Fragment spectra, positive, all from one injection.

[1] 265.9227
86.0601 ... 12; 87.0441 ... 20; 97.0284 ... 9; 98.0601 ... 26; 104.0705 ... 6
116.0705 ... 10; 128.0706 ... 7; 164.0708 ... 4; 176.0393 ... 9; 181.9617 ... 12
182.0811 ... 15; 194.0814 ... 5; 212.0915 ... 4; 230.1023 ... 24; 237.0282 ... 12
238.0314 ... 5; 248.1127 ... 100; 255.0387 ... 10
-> No formula scored well. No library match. Retention time: 1.1 min.

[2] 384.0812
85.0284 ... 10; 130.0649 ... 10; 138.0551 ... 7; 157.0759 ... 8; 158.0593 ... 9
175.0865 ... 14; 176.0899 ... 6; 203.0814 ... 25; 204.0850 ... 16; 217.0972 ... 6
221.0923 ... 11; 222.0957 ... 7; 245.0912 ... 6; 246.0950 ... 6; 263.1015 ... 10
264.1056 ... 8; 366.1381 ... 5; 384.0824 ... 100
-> Fragments with one fitting formula: 157.0759 C10H9N2+, 138.0551 C7H8NO2+, 130.0649 C9H8N+, 85.0284 C4H5O2+. Commonly read as 130.0649 (indole methylene), though other structures fit. No formula scored well. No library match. Retention time: 1.3 min.

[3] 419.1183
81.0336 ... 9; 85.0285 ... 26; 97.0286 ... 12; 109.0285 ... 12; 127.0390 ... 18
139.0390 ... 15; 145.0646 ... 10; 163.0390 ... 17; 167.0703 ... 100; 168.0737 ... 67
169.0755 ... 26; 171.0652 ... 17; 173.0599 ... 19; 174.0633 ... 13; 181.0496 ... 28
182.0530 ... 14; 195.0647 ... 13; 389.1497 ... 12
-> Tentative composition C17H23O12+. Retention time: 8.4 min.

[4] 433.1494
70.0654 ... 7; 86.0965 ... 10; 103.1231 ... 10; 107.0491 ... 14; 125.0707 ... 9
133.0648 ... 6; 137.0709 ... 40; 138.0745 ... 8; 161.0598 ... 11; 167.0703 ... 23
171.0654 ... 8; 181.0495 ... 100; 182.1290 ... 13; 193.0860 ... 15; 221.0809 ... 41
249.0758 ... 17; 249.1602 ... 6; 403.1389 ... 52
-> Losses from the precursor: CH2O to 403.1389. Fragments with one fitting formula: 137.0709 C7H9N2O+, 125.0707 C6H9N2O+, 107.0491 C7H7O+, 103.1231 C5H15N2+, 86.0965 C5H12N+. Candidate ion formulas, none certain: C15H25N6O7S+ (score 0.14, explains 100%). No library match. Retention time: 8.1 min.

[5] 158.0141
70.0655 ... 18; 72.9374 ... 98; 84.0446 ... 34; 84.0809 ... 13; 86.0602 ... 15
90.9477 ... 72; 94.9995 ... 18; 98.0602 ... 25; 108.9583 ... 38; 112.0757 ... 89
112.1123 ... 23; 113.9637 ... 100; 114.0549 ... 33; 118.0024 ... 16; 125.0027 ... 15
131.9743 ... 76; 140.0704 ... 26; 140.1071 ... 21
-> Fragments with one fitting formula: 84.0446 C4H6NO+. Commonly read as 84.0446 (glutamate or glutamine fragment), though other structures fit. No formula scored well. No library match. Retention time: 2.5 min.

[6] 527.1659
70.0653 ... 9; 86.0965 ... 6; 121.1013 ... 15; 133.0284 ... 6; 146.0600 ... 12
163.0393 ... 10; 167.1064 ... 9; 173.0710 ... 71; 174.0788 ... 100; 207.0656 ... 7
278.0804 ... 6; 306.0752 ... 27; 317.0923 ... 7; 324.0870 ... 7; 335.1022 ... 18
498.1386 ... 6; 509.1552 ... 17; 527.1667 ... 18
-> Losses from the precursor: H2O to 509.1552. Fragments with one fitting formula: 121.1013 C9H13+, 86.0965 C5H12N+, 70.0653 C4H8N+. Candidate ion formulas, none certain: C26H27N2O10+ (score 0.66, explains 100%). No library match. Retention time: 8.2 min.

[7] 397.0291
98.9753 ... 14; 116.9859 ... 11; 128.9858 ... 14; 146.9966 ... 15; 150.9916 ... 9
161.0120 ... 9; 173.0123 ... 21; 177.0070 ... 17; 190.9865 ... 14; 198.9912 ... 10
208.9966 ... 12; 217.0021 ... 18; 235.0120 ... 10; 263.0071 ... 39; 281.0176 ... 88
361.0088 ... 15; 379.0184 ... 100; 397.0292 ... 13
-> Losses from the precursor: H2O to 379.0184, 2 H2O to 361.0088. Candidate ion formulas, none certain: C9H19O13P2+ (score 0.46, explains 96%); C10H13N4O11S+ (score 0.41, explains 96%); C14H15NaO10P+ (score 0.12, explains 96%). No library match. Retention time: 2.6 min.

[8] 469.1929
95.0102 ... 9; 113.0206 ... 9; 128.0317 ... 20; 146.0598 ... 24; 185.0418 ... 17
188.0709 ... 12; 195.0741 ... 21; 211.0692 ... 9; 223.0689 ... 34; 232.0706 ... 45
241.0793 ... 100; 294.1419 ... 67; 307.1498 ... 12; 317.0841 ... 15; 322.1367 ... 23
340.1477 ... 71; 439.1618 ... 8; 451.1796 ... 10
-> No formula scored well. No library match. Retention time: 8.2 min.

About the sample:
Species: Solanum lycopersicum
Instrument: Q Exactive
Method: Scherzo column, positive ESI, Q Exactive
Extract: methanol-water (1:1)
Material: Stem
Project: Tomato Endophyte Positive Mode
Keywords: Tomato, Endophyte
MassIVE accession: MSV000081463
